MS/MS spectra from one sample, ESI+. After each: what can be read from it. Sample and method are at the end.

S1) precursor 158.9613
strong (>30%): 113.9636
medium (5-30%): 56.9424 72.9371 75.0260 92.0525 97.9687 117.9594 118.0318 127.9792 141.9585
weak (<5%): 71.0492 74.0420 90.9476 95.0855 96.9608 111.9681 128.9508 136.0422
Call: Reads as inorganic or metal-containing ion. Retention time: 169 s.

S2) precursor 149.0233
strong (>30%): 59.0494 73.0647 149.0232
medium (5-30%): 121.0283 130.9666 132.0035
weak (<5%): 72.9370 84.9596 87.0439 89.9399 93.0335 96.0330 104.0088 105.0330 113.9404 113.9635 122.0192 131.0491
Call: Best ion formula, uncertain: C8H5O3+. Another ion of the same compound would help confirm this. Retention time: 167 s.

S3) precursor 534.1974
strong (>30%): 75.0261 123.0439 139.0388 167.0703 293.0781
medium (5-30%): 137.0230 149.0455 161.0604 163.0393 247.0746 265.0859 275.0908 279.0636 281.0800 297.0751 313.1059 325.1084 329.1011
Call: Best ion formula, uncertain: C26H32NO11+. Retention time: 168 s.
Annotated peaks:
123.0439 C7H7O2+
137.0230 C7H5O3+
139.0388 C7H7O3+
161.0604 C10H9O2+
163.0393 C9H7O3+
167.0703 C9H11O3+
247.0746 C17H11O2+
265.0859 C17H13O3+
275.0908 C15H15O5+
279.0636 C17H11O4+
281.0800 C17H13O4+
297.0751 C17H13O5+
313.1059 C18H17O5+
325.1084 C19H17O5+
329.1011 C18H17O6+

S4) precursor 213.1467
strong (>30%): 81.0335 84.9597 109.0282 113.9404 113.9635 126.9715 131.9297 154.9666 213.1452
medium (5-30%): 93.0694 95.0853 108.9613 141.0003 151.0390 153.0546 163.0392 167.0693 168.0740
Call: Best ion formula, uncertain: C10H22NaO3+. Another ion of the same compound would help confirm this. Some main peaks are unassigned, so the spectrum may be mixed. Retention time: 168 s.

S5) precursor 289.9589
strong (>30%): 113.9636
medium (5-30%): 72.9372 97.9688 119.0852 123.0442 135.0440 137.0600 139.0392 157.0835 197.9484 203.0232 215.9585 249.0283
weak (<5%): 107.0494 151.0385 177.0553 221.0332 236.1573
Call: Precursor loses C2H2O3 to 215.9585. Retention time: 167 s.

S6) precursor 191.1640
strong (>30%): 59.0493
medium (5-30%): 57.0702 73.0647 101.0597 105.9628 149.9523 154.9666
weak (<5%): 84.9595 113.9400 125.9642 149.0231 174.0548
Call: C10H23O3+; most likely C10H22O3 as [M+H]+. No structure assigned. Likely class: Organooxygen compounds. Retention time: 169 s.
Annotated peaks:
57.0702 C4H9+
59.0493 C3H7O+
73.0647 C4H9O+
101.0597 C5H9O2+
Possible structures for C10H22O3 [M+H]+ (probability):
1-(1-butoxypropan-2-yloxy)propan-2-ol, CCCCOCC(C)OCC(C)O (18%)
2-(2-butoxypropoxy)propan-1-ol, CCCCOC(C)COC(C)CO (5%)
not listed (77%)

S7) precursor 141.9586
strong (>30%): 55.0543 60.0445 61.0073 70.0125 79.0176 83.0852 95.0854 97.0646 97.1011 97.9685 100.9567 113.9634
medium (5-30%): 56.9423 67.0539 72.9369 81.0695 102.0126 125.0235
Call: Likely iron adduct ion: FeC3H4NO2+. Retention time: 168 s.

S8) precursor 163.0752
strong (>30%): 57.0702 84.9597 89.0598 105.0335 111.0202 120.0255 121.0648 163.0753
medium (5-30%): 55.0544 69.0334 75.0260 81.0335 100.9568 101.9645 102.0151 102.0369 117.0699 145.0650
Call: Composition C10H11O2+; not identified further. May be an in-source fragment. Retention time: 167 s.

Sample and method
Organisms in the study include: Aspergillaceae sp., Meruliaceae sp.
MS platform: Q Exactive Plus
Preparation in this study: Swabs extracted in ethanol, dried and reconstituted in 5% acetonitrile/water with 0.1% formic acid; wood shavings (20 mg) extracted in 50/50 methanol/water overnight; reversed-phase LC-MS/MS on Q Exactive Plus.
Run details: extract: 50/50 methanol/water; material: unwetted wood shavings
Title: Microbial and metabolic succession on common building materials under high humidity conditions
